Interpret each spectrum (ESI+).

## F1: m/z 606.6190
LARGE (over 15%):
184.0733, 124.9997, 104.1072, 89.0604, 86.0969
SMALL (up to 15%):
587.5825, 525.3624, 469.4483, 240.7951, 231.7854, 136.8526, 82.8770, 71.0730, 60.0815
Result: By mass alone: 104.1072 C5H14NO+, 89.0604 C4H9O2+, 86.0969 C5H12N+, 60.0815 C3H10N+. Commonly read as 104.1072 (choline), 89.0604 (polyethylene glycol unit), though other structures fit. Formula: undetermined. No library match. Elutes at 315 s.

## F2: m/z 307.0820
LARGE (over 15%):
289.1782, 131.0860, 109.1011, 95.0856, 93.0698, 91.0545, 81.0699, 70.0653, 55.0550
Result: Tentative composition C16H11N4O3+. The call may need more than this one scan. Elutes at 315 s.

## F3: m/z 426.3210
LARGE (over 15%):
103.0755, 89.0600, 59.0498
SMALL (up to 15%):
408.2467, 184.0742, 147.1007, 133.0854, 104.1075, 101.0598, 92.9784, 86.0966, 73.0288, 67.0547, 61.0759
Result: Tentative composition C24H44NO5+. Estimated probability 0.70. Elutes at 316 s.
Fragment ions: 147.1007: C7H15O3+; 104.1075: C5H14NO+; 103.0755: C5H11O2+; 101.0598: C5H9O2+; 86.0966: C5H12N+; 73.0288: C3H5O2+; 67.0547: C5H7+; 59.0498: C3H7O+

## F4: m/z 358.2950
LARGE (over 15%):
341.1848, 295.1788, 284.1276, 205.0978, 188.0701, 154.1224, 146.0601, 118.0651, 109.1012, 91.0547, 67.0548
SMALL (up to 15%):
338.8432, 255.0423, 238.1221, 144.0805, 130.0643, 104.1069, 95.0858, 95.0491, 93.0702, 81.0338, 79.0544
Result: Ion formula C20H40NO4+; adduct and structure open. A better scan would help confirm this. Elutes at 316 s.

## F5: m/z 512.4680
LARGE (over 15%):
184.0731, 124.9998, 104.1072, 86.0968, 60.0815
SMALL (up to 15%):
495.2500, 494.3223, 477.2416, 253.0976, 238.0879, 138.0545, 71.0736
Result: By mass alone: 104.1072 C5H14NO+, 86.0968 C5H12N+, 60.0815 C3H10N+. Commonly read as 104.1072 (choline), though other structures fit. Formula: undetermined. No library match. Elutes at 316 s.

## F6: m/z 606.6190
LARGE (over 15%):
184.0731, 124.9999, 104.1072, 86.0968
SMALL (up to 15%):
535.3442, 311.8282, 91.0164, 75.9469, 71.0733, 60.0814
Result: By mass alone: 104.1072 C5H14NO+, 86.0968 C5H12N+, 60.0814 C3H10N+. Commonly read as 104.1072 (choline), though other structures fit. Formula: undetermined. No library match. Elutes at 316 s.

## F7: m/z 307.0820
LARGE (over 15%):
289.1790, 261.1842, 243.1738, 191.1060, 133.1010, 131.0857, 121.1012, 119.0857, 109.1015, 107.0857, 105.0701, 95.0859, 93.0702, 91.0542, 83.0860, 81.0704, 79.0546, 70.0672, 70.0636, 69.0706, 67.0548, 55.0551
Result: By mass alone: 131.0857 C10H11+, 119.0857 C9H11+, 109.1015 C8H13+, 107.0857 C8H11+, 105.0701 C8H9+, 95.0859 C7H11+, 93.0702 C7H9+, 91.0542 C7H7+, 83.0860 C6H11+, 81.0704 C6H9+, 79.0546 C6H7+, 69.0706 C5H9+, 67.0548 C5H7+, 55.0551 C4H7+. Commonly read as 91.0542 (benzyl or tropylium), though other structures fit. Formula: undetermined. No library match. Elutes at 317 s.

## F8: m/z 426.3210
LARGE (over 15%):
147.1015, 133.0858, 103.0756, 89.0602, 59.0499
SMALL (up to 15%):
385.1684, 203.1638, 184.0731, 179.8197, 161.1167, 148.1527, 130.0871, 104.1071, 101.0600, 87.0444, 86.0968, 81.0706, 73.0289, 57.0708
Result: Tentative composition C24H44NO5+. Estimated probability 0.70. Elutes at 317 s.
Fragment ions: 203.1638: C11H23O3+; 147.1015: C7H15O3+; 104.1071: C5H14NO+; 103.0756: C5H11O2+; 101.0600: C5H9O2+; 87.0444: C4H7O2+; 86.0968: C5H12N+; 81.0706: C6H9+; 73.0289: C3H5O2+; 59.0499: C3H7O+; 57.0708: C4H9+

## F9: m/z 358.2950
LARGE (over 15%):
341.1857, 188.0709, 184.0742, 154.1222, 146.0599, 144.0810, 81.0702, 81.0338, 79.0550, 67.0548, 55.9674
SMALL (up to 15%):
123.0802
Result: By mass alone: 144.0810 C10H10N+, 81.0702 C6H9+, 79.0550 C6H7+, 67.0548 C5H7+. Formula: undetermined. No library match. Elutes at 317 s.

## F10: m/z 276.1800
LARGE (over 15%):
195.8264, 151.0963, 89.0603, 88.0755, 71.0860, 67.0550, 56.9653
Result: Tentative composition C13H26NO5+. A better scan would help confirm this. Estimated probability 0.83. Elutes at 317 s.
Fragment ions: 151.0963: C6H15O4+; 89.0603: C4H9O2+; 71.0860: C5H11+; 67.0550: C5H7+

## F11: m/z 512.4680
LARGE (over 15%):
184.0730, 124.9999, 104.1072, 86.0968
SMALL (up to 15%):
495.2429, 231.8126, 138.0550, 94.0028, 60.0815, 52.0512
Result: By mass alone: 104.1072 C5H14NO+, 86.0968 C5H12N+, 60.0815 C3H10N+. Commonly read as 104.1072 (choline), though other structures fit. Formula: undetermined. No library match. Elutes at 317 s.

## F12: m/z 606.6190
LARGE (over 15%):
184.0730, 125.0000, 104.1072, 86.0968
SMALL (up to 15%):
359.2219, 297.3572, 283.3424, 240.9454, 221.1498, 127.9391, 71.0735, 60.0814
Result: By mass alone: 104.1072 C5H14NO+, 86.0968 C5H12N+, 60.0814 C3H10N+. Commonly read as 104.1072 (choline), though other structures fit. Formula: undetermined. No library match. Elutes at 317 s.

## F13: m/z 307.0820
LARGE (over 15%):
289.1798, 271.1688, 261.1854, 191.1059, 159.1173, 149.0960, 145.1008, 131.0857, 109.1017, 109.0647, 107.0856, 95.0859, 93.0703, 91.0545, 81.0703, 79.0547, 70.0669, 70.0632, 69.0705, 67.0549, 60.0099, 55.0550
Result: By mass alone: 159.1173 C12H15+, 131.0857 C10H11+, 109.1017 C8H13+, 107.0856 C8H11+, 95.0859 C7H11+, 93.0703 C7H9+, 91.0545 C7H7+, 81.0703 C6H9+, 79.0547 C6H7+, 69.0705 C5H9+, 67.0549 C5H7+, 55.0550 C4H7+. Commonly read as 91.0545 (benzyl or tropylium), though other structures fit. Formula: undetermined. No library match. Elutes at 318 s.

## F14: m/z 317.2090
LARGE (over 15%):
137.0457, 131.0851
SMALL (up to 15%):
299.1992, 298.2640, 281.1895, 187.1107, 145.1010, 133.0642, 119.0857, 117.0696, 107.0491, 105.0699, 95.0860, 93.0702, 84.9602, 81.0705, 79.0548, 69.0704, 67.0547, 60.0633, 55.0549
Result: Tentative composition C20H29O3+. A better scan would help confirm this. Some main peaks are unassigned, so the spectrum may be mixed. Elutes at 318 s.

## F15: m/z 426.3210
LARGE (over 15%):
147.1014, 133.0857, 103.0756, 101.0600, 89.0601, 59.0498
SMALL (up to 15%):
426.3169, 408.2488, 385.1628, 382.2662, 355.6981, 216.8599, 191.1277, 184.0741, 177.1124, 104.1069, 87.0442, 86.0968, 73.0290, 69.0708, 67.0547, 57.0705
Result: Tentative composition C24H44NO5+. Estimated probability 0.70. Elutes at 318 s.
Fragment ions: 147.1014: C7H15O3+; 104.1069: C5H14NO+; 103.0756: C5H11O2+; 101.0600: C5H9O2+; 87.0442: C4H7O2+; 86.0968: C5H12N+; 73.0290: C3H5O2+; 69.0708: C5H9+; 67.0547: C5H7+; 59.0498: C3H7O+; 57.0705: C4H9+

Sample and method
Organism: Papio
Acquired on: Q Exactive
Preparation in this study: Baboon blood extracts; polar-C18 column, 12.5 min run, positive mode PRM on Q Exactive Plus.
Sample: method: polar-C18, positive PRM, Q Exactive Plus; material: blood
Dataset: Massive UTEP BB Pos PRM 04192019
